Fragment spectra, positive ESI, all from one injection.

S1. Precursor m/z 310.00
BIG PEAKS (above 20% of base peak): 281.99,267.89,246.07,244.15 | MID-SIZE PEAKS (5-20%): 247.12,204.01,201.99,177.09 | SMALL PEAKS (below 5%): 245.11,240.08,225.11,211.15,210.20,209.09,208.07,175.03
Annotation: Likely inorganic or metal-containing ion. This scan alone may not settle the call. tR 182 s. Collision energy 35.

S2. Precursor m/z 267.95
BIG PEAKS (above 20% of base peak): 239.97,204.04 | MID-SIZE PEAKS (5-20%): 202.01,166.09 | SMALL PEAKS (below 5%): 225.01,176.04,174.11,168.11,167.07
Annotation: Likely inorganic or metal-containing ion. This scan alone may not settle the call. tR 182 s. Collision energy 35.

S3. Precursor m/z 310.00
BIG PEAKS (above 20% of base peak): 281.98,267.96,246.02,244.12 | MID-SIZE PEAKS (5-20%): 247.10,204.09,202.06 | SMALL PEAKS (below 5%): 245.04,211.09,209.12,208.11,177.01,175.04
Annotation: Likely inorganic or metal-containing ion. This scan alone may not settle the call. tR 184 s. Collision energy 35.

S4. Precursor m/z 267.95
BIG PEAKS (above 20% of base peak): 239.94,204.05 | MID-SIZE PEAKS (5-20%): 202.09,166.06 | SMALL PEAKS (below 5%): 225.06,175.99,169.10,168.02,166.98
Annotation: Likely inorganic or metal-containing ion. This scan alone may not settle the call. tR 184 s. Collision energy 35.

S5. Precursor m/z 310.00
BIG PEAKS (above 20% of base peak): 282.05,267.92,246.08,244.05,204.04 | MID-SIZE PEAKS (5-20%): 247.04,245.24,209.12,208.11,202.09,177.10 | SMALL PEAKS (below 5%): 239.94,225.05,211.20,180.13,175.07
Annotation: Likely inorganic or metal-containing ion. This scan alone may not settle the call. tR 185 s. Collision energy 35.

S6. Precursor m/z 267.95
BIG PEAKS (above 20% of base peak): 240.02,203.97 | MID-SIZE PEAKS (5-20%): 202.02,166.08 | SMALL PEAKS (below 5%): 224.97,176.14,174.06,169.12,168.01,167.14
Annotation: Likely inorganic or metal-containing ion. This scan alone may not settle the call. tR 186 s. Collision energy 35.

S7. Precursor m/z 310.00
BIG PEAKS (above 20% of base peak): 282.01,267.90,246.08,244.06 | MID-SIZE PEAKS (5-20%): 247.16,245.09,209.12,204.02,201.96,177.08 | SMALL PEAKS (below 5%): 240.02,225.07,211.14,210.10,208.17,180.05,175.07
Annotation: Likely inorganic or metal-containing ion. This scan alone may not settle the call. tR 187 s. Collision energy 35.

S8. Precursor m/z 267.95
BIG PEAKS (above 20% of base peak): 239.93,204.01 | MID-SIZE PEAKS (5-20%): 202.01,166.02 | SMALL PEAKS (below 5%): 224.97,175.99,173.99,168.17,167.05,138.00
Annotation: Likely inorganic or metal-containing ion. This scan alone may not settle the call. tR 187 s. Collision energy 35.

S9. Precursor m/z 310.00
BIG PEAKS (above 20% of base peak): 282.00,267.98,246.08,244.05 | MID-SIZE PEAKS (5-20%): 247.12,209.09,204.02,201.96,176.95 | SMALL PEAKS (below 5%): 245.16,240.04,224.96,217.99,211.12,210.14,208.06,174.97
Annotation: Likely inorganic or metal-containing ion. This scan alone may not settle the call. tR 189 s. Collision energy 35.

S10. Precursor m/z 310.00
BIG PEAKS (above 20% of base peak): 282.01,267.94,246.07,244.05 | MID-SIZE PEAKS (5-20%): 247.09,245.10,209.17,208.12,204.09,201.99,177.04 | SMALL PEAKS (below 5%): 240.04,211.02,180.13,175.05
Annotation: Likely inorganic or metal-containing ion. This scan alone may not settle the call. tR 190 s. Collision energy 35.

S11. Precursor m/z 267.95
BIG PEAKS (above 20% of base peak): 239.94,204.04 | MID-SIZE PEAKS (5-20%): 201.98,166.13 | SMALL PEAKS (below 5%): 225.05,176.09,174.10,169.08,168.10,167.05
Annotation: Likely inorganic or metal-containing ion. This scan alone may not settle the call. tR 191 s. Collision energy 35.

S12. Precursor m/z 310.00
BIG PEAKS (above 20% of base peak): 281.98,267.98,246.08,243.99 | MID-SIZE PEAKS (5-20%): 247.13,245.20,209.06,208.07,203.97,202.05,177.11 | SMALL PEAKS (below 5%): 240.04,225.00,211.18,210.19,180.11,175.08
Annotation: Likely inorganic or metal-containing ion. This scan alone may not settle the call. tR 192 s. Collision energy 35.

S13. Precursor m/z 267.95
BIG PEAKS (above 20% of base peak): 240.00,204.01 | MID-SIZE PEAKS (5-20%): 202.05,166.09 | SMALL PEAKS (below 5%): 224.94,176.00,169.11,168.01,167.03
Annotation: Likely inorganic or metal-containing ion. This scan alone may not settle the call. tR 192 s. Collision energy 35.

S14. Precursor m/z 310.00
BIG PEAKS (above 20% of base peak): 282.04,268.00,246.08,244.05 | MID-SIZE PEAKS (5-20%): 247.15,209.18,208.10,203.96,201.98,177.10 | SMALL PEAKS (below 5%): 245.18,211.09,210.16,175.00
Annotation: Likely inorganic or metal-containing ion. This scan alone may not settle the call. tR 193 s. Collision energy 35.

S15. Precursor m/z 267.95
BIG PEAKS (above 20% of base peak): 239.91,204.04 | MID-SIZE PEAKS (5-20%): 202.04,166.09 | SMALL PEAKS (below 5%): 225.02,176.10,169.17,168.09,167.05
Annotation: Likely inorganic or metal-containing ion. This scan alone may not settle the call. tR 194 s. Collision energy 35.

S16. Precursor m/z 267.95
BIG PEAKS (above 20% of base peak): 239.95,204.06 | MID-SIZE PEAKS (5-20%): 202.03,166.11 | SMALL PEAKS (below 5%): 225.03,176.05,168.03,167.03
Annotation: Likely inorganic or metal-containing ion. This scan alone may not settle the call. tR 195 s. Collision energy 35.

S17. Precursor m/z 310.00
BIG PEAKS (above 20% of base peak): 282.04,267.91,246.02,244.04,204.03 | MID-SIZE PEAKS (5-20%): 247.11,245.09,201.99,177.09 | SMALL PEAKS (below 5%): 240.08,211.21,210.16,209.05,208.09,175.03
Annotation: Likely inorganic or metal-containing ion. This scan alone may not settle the call. tR 197 s. Collision energy 35.

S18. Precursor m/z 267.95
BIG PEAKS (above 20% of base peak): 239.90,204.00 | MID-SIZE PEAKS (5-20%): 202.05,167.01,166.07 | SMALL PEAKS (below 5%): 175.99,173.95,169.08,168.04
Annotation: Likely inorganic or metal-containing ion. This scan alone may not settle the call. tR 197 s. Collision energy 35.

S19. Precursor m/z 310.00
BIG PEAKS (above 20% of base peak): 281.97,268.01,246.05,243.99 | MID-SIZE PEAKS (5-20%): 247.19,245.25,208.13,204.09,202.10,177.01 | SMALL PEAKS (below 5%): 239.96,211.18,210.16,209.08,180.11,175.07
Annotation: Likely inorganic or metal-containing ion. This scan alone may not settle the call. tR 198 s. Collision energy 35.

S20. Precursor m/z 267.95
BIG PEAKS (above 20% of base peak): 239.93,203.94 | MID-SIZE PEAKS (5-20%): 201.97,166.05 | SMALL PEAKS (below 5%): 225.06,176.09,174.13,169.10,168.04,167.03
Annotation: Likely inorganic or metal-containing ion. tR 199 s. Collision energy 35.

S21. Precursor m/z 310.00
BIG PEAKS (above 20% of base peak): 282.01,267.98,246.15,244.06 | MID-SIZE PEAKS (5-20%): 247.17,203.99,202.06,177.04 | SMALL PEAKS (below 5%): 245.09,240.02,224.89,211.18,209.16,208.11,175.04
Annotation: Likely inorganic or metal-containing ion. This scan alone may not settle the call. tR 200 s. Collision energy 35.

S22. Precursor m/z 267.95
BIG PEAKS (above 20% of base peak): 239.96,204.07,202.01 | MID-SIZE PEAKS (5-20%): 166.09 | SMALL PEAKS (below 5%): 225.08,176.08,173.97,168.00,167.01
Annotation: Likely inorganic or metal-containing ion. This scan alone may not settle the call. tR 200 s. Collision energy 35.

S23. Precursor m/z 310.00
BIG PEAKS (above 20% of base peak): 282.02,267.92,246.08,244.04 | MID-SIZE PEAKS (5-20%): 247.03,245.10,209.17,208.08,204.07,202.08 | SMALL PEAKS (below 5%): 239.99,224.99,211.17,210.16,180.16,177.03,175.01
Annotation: Likely inorganic or metal-containing ion. This scan alone may not settle the call. tR 202 s. Collision energy 35.

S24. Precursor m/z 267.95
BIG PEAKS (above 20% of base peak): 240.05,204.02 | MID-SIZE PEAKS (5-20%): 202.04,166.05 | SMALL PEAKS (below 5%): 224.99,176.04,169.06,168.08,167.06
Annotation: Likely inorganic or metal-containing ion. This scan alone may not settle the call. tR 202 s. Collision energy 35.

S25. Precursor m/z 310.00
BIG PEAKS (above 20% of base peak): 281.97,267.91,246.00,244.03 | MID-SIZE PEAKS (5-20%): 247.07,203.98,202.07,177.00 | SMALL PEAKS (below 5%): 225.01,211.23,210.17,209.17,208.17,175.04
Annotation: Likely inorganic or metal-containing ion. This scan alone may not settle the call. tR 203 s. Collision energy 35.

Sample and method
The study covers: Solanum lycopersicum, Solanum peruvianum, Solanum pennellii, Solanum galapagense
Acquired on: LTQ-FT (Thermo Fisher Scientific)
Sample: cultivar: LA1589; tissue: fruit; organism: Solanum pimpinellifolium
Study: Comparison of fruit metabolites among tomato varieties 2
